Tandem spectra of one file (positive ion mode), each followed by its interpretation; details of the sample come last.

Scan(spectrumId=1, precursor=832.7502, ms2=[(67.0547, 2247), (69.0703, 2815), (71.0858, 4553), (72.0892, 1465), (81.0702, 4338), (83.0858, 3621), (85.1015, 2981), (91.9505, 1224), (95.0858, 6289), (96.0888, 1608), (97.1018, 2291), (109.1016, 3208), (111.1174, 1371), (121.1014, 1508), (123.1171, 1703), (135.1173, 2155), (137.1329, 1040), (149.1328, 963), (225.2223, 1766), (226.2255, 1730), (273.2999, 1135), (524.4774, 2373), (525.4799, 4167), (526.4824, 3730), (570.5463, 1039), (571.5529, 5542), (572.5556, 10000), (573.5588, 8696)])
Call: Small ions: 149.1328 C11H17+, 137.1329 C10H17+, 135.1173 C10H15+, 123.1171 C9H15+, 121.1014 C9H13+, 111.1174 C8H15+, 109.1016 C8H13+, 97.1018 C7H13+, 95.0858 C7H11+, 85.1015 C6H13+, 83.0858 C6H11+, 81.0702 C6H9+, 71.0858 C5H11+, 69.0703 C5H9+, 67.0547 C5H7+. Formula: undetermined. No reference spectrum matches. The spectrum may be mixed. Elutes at 20.7 min. CE 27.5.

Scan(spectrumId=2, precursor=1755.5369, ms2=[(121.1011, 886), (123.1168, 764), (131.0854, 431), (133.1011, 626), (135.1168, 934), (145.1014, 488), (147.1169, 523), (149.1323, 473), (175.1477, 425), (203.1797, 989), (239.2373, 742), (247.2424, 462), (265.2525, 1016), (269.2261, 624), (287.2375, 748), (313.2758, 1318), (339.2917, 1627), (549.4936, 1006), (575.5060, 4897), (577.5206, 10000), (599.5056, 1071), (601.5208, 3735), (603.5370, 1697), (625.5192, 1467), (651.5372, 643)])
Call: The ion is C112H204NO12+. Another ion of the same compound would help confirm this. Much of the strong signal is not assigned to this ion. Elutes at 20.7 min. CE 27.5.

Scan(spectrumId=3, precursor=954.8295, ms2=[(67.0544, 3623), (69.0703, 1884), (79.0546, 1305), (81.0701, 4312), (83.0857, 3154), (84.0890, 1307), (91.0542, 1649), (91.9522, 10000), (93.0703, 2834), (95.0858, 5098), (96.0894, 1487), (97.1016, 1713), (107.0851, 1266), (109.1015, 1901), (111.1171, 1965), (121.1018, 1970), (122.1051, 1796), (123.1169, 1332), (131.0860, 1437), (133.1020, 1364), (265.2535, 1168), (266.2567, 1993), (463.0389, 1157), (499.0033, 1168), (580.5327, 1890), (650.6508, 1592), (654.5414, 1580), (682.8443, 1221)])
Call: Best ion formula, uncertain: C61H110NO6+. What was isolated is the M+2 isotope of that ion. Confidence 0.66. Elutes at 20.7 min. CE 27.5.

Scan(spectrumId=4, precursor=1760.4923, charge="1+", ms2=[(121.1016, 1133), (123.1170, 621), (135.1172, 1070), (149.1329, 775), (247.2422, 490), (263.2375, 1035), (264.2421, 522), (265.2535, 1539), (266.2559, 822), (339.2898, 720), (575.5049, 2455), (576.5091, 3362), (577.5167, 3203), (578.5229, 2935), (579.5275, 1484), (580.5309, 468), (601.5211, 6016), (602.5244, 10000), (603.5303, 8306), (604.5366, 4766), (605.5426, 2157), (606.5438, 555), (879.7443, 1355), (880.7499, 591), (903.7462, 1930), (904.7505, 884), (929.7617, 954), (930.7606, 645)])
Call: The ion is C112H200NaO12+. Another ion of the same compound would help confirm this. Much of the strong signal is not assigned to this ion. Elutes at 20.7 min. CE 27.5.

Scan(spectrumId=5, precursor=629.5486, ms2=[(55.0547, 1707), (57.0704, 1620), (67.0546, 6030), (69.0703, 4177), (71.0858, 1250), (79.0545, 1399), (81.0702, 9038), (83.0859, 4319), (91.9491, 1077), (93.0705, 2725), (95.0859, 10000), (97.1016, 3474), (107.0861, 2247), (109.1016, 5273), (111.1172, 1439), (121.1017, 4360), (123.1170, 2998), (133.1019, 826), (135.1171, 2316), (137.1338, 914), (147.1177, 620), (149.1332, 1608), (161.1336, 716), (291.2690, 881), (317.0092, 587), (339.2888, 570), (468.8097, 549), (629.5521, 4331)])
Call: Best ion formula, uncertain: C41H73O4+. Elutes at 20.7 min. CE 27.5.
Peak assignments: 55.0547 C4H7+; 57.0704 C4H9+; 67.0546 C5H7+; 69.0703 C5H9+; 71.0858 C5H11+; 79.0545 C6H7+; 81.0702 C6H9+; 83.0859 C6H11+; 93.0705 C7H9+; 95.0859 C7H11+; 97.1016 C7H13+; 107.0861 C8H11+; 109.1016 C8H13+; 111.1172 C8H15+; 121.1017 C9H13+; 123.1170 C9H15+; 133.1019 C10H13+; 135.1171 C10H15+; 137.1338 C10H17+; 147.1177 C11H15+; 149.1332 C11H17+; 161.1336 C12H17+; 291.2690 C20H35O+; 339.2888 C21H39O3+; 629.5521 C41H73O4+ precursor

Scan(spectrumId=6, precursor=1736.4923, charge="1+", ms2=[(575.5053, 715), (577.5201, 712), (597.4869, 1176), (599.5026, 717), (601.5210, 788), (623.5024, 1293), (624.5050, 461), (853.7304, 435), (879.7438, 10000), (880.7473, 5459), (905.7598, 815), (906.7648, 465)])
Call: The ion is C110H200NaO12+. Another ion of the same compound would help confirm this. Much of the strong signal is not assigned to this ion. Elutes at 20.7 min. CE 27.5.

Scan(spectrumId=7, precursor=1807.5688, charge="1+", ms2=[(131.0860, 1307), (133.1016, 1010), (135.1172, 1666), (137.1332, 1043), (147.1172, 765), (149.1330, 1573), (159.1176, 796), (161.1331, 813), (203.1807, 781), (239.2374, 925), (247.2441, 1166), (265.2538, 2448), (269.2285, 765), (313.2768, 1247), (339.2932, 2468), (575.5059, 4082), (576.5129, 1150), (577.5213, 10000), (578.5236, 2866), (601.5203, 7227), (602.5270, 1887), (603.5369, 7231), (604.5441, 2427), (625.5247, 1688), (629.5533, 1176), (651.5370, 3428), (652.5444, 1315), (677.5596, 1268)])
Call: The ion is C116H208NO12+. Another ion of the same compound would help confirm this. Much of the strong signal is not assigned to this ion. Elutes at 20.8 min. CE 27.5.

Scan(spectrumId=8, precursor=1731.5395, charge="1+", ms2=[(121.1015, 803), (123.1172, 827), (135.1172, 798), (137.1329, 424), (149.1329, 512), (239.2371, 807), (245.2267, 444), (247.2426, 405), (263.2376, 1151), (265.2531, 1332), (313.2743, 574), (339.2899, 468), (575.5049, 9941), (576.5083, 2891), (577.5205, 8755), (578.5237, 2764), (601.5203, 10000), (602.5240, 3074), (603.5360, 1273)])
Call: Best ion formula, uncertain: C110H204NO12+. Another ion of the same compound would help confirm this. Much of the strong signal is not assigned to this ion. Elutes at 20.8 min. CE 27.5.

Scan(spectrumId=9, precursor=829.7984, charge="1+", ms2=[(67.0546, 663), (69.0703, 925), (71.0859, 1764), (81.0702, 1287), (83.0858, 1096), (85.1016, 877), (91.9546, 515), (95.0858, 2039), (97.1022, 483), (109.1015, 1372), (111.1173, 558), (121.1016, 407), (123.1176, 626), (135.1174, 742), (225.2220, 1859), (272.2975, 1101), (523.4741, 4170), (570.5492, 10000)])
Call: Small ions: 135.1174 C10H15+, 123.1176 C9H15+, 111.1173 C8H15+, 109.1015 C8H13+, 95.0858 C7H11+, 85.1016 C6H13+, 83.0858 C6H11+, 81.0702 C6H9+, 71.0859 C5H11+, 69.0703 C5H9+, 67.0546 C5H7+. Formula: undetermined. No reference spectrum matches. Elutes at 20.8 min. CE 27.5.

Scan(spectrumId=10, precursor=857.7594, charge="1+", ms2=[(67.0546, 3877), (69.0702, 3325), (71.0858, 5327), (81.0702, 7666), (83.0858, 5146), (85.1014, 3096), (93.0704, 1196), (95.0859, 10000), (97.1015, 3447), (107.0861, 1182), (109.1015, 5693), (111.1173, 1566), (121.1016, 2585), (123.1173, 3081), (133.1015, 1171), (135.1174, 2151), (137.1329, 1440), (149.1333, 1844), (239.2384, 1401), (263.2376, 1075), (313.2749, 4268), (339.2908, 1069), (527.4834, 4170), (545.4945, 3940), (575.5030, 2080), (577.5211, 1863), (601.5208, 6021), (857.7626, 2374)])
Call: Likely formula C55H100O6 ([M+H]+, ion C55H101O6+). Confidence 0.82. Elutes at 20.8 min. CE 27.5.
Peak assignments: 67.0546 C5H7+; 69.0702 C5H9+; 71.0858 C5H11+; 81.0702 C6H9+; 83.0858 C6H11+; 85.1014 C6H13+; 93.0704 C7H9+; 95.0859 C7H11+; 97.1015 C7H13+; 107.0861 C8H11+; 109.1015 C8H13+; 111.1173 C8H15+; 121.1016 C9H13+; 123.1173 C9H15+; 133.1015 C10H13+; 135.1174 C10H15+; 137.1329 C10H17+; 149.1333 C11H17+; 239.2384 C16H31O+; 263.2376 C18H31O+; 313.2749 C19H37O3+; 339.2908 C21H39O3+; 527.4834 C36H63O2+; 545.4945 C36H65O3+; 575.5030 C37H67O4+; 577.5211 C37H69O4+; 601.5208 C39H69O4+; 857.7626 C55H101O6+ precursor

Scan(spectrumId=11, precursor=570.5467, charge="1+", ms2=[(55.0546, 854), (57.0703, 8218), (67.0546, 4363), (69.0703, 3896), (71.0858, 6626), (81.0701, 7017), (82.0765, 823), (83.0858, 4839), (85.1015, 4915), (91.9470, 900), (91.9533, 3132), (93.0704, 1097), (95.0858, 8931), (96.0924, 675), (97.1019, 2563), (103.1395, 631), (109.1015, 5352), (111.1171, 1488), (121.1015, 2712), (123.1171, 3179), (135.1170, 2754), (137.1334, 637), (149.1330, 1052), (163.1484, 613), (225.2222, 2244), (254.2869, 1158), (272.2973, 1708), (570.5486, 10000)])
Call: Tentative formulas, best first: C35H72NO4+ (score 0.77, explains 95%). If C35H72NO4+: assigned ions: 272.2973 C17H38NO+, 254.2869 C17H36N+, 225.2222 C15H29O+, 163.1484 C12H19+, 149.1330 C11H17+, 137.1334 C10H17+, 135.1170 C10H15+, 123.1171 C9H15+, 121.1015 C9H13+, 111.1171 C8H15+, 109.1015 C8H13+, 97.1019 C7H13+, 95.0858 C7H11+, 93.0704 C7H9+, 85.1015 C6H13+, 83.0858 C6H11+, 81.0701 C6H9+, 71.0858 C5H11+, 69.0703 C5H9+, 67.0546 C5H7+, 57.0703 C4H9+, 55.0546 C4H7+. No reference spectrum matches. Elutes at 20.8 min. CE 27.5.

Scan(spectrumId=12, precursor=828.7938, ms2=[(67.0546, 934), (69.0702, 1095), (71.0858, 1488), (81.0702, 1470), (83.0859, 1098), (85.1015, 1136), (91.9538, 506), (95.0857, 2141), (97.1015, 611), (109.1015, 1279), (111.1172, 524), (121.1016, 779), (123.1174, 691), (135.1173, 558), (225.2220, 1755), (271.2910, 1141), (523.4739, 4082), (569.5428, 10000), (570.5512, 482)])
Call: Small ions: 135.1173 C10H15+, 123.1174 C9H15+, 121.1016 C9H13+, 111.1172 C8H15+, 109.1015 C8H13+, 97.1015 C7H13+, 95.0857 C7H11+, 85.1015 C6H13+, 83.0859 C6H11+, 81.0702 C6H9+, 71.0858 C5H11+, 69.0702 C5H9+, 67.0546 C5H7+. Formula: undetermined. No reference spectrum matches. Elutes at 20.8 min. CE 27.5.

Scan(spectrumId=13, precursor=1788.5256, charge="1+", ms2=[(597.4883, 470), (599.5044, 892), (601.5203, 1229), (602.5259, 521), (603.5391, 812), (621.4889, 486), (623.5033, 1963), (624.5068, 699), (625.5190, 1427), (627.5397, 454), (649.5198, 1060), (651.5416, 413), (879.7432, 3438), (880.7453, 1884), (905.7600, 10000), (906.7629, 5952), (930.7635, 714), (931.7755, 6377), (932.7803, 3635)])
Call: The ion is C114H204NaO12+. Another ion of the same compound would help confirm this. Much of the strong signal is not assigned to this ion. Elutes at 20.8 min. CE 27.5.

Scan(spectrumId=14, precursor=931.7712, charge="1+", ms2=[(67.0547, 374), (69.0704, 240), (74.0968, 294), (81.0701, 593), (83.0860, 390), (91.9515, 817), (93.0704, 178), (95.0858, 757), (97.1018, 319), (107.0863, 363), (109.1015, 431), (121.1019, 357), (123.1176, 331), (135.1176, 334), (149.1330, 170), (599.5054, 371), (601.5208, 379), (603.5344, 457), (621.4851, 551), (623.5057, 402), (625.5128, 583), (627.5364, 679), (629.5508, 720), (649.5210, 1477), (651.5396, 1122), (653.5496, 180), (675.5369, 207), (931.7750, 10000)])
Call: Likely formula C59H104O6 ([M+Na]+, ion C59H104NaO6+). Likely class: Glycerolipids. Confidence 0.90. Elutes at 20.8 min. CE 27.5.
Peak assignments: 67.0547 C5H7+; 69.0704 C5H9+; 81.0701 C6H9+; 83.0860 C6H11+; 93.0704 C7H9+; 95.0858 C7H11+; 97.1018 C7H13+; 107.0863 C8H11+; 109.1015 C8H13+; 121.1019 C9H13+; 123.1176 C9H15+; 135.1176 C10H15+; 149.1330 C11H17+; 675.5369 C43H72NaO4+; 931.7750 C59H104NaO6+ precursor

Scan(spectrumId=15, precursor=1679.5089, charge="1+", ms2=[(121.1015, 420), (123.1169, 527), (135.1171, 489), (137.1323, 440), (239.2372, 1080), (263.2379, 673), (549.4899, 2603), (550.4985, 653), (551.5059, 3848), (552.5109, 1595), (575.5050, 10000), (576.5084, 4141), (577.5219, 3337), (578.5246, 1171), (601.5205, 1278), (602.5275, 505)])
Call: The ion is C106H200NO12+. Another ion of the same compound would help confirm this. Much of the strong signal is not assigned to this ion. Elutes at 20.8 min. CE 27.5.

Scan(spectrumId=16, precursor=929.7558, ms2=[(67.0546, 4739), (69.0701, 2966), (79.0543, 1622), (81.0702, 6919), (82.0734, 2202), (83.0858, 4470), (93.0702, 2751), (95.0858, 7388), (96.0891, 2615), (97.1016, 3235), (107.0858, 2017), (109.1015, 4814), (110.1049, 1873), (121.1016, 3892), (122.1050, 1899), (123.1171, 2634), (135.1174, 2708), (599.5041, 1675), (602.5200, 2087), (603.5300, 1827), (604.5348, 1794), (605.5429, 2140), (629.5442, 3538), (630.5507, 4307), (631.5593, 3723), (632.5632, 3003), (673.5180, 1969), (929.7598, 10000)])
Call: Best ion formula, uncertain: C59H102NaO6+. The spectrum may be mixed. Elutes at 20.8 min. CE 27.5.
Peak assignments: 67.0546 C5H7+; 69.0701 C5H9+; 79.0543 C6H7+; 81.0702 C6H9+; 83.0858 C6H11+; 93.0702 C7H9+; 95.0858 C7H11+; 97.1016 C7H13+; 107.0858 C8H11+; 109.1015 C8H13+; 121.1016 C9H13+; 123.1171 C9H15+; 135.1174 C10H15+; 603.5300 C37H72NaO4+; 673.5180 C43H70NaO4+; 929.7598 C59H102NaO6+ precursor

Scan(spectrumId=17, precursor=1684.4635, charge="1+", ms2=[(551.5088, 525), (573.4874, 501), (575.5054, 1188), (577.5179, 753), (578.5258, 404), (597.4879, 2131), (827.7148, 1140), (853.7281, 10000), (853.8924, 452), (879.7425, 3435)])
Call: Best ion formula, uncertain: C106H196NaO12+. Another ion of the same compound would help confirm this. Much of the strong signal is not assigned to this ion. Elutes at 20.8 min. CE 27.5.

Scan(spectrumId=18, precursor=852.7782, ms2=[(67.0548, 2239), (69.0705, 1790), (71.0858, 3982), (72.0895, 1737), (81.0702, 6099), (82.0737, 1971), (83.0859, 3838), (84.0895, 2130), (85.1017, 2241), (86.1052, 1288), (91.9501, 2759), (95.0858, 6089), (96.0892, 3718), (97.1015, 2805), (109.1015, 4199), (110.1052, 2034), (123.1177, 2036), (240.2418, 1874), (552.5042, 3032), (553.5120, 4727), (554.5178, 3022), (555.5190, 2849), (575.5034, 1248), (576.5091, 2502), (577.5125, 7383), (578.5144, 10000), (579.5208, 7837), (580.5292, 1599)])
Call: Small ions: 123.1177 C9H15+, 109.1015 C8H13+, 97.1015 C7H13+, 95.0858 C7H11+, 85.1017 C6H13+, 83.0859 C6H11+, 81.0702 C6H9+, 71.0858 C5H11+, 69.0705 C5H9+, 67.0548 C5H7+. Formula: undetermined. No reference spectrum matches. Elutes at 20.8 min. CE 27.5.

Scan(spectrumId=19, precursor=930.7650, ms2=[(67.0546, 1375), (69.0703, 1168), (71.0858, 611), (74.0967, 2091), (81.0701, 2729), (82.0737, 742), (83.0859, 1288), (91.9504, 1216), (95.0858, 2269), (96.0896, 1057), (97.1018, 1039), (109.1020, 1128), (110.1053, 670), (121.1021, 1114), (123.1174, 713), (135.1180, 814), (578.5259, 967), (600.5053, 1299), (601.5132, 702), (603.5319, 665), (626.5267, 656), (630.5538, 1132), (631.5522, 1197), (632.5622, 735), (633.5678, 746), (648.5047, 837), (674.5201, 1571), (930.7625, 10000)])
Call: Best ion formula, uncertain: C59H102NaO6+. The spectrum may be mixed. Elutes at 20.8 min. CE 27.5.

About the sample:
Species: Mus musculus
Acquired on: Thermo Q Exactive Orbitrap
Material: blood plasma
Medium: control diet
Treatment: dimethyl fumarate
This injection: chromatography: Reversed phase; Thermo Acclaim C30 (150 x 2.1mm,3um); diet: ctrl; sample source: Plasma
Data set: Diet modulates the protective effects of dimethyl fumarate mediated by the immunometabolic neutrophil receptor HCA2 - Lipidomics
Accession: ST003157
